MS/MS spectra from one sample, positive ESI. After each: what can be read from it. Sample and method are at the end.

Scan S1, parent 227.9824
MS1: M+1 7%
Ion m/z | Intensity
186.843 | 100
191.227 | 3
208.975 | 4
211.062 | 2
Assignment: Likely inorganic or metal-containing ion. Estimated probability 0.65. Observed at 7.2 min. Collision energy 35.

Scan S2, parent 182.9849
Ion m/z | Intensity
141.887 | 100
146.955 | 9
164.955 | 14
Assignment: Likely inorganic or metal-containing ion. This scan alone may not settle the call. Estimated probability 0.78. The spectrum may be mixed. Observed at 7.2 min. Collision energy 35.

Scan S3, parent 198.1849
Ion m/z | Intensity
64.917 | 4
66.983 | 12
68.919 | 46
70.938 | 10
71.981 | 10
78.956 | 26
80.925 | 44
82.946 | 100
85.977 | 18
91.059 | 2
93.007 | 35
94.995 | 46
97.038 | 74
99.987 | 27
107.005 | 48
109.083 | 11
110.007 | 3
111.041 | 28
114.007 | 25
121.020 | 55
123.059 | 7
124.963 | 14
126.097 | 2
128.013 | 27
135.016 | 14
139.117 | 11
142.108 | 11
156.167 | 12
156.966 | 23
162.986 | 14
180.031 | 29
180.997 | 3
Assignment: Tentative composition C12H24NO+. Much of the strong signal is not assigned to this ion. The spectrum may be mixed. Observed at 7.2 min. Collision energy 35.

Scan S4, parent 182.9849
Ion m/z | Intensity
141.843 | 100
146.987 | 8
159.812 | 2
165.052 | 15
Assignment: Likely inorganic or metal-containing ion. Estimated probability 0.65. The spectrum may be mixed. Observed at 7.3 min. Collision energy 35.

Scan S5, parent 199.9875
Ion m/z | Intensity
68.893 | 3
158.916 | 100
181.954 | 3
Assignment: Likely inorganic or metal-containing ion. Estimated probability 0.65. The spectrum may be mixed. Observed at 7.5 min. Collision energy 35.

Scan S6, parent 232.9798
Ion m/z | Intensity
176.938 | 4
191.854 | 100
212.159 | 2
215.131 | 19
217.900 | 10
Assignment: Likely inorganic or metal-containing ion. Estimated probability 0.65. Observed at 7.5 min. Collision energy 35.

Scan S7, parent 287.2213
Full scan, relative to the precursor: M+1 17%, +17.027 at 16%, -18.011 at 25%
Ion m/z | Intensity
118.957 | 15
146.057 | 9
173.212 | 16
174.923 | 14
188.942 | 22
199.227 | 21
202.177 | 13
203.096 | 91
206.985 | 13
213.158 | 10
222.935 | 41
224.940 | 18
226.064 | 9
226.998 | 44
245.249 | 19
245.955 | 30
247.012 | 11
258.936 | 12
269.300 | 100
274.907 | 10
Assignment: Tentative composition C16H31O4+. This scan alone may not settle the call. Much of the strong signal is not assigned to this ion. Observed at 7.5 min. Collision energy 35.

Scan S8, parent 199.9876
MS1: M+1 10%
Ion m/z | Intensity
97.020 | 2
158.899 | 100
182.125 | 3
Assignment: Likely inorganic or metal-containing ion. Estimated probability 0.65. Observed at 7.6 min. Collision energy 35.

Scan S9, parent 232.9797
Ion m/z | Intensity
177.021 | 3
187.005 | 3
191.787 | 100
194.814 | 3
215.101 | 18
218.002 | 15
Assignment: Likely inorganic or metal-containing ion. This scan alone may not settle the call. Estimated probability 0.78. Observed at 7.6 min. Collision energy 35.

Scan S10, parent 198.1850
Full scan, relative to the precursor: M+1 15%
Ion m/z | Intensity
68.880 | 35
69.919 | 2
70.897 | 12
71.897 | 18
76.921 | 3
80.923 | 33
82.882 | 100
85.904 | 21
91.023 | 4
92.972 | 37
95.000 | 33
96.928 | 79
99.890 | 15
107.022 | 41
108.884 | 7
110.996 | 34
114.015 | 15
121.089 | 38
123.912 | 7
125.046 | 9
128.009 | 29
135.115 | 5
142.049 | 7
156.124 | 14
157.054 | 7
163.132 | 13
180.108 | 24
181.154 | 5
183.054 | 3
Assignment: Tentative composition C12H24NO+. Much of the strong signal is not assigned to this ion. Observed at 7.7 min. Collision energy 35.

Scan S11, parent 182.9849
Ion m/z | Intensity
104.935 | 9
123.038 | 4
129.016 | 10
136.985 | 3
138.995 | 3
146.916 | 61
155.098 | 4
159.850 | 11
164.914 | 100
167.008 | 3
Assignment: Likely inorganic or metal-containing ion. Estimated probability 0.65. The spectrum may be mixed. Observed at 7.7 min. Collision energy 35.

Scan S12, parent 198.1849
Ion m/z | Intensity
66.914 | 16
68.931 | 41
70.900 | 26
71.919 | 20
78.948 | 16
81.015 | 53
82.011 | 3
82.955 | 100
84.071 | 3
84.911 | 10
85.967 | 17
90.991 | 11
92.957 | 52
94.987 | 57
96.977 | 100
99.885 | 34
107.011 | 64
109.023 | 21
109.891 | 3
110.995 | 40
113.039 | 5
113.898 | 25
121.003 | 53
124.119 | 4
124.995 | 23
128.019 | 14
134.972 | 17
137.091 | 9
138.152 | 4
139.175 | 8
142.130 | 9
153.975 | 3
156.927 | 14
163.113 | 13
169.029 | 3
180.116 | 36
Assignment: Tentative composition C12H24NO+. Much of the strong signal is not assigned to this ion. Observed at 7.7 min. Collision energy 35.

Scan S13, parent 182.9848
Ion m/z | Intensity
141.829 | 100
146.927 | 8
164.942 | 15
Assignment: Likely inorganic or metal-containing ion. Estimated probability 0.65. The spectrum may be mixed. Observed at 7.7 min. Collision energy 35.

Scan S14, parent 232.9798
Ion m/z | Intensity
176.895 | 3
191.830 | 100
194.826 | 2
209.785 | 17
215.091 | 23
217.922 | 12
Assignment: Likely inorganic or metal-containing ion. This scan alone may not settle the call. Estimated probability 0.78. Observed at 7.9 min. Collision energy 35.

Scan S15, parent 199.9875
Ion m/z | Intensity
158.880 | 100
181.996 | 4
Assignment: Likely inorganic or metal-containing ion. This scan alone may not settle the call. Estimated probability 0.78. The spectrum may be mixed. Observed at 8.0 min. Collision energy 35.

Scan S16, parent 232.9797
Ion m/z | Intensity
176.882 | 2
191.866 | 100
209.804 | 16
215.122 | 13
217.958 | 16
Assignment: Likely inorganic or metal-containing ion. This scan alone may not settle the call. Estimated probability 0.78. Observed at 8.0 min. Collision energy 35.

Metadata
Listed for the study as a whole: Petroselinum crispum, blank sample
MS platform: LTQ-FT (Thermo Fisher Scientific)
Run details: tissue: root; organism: Petroselinum crispum; cultivar: Paramount
Title: LC-MS analysis of parsley
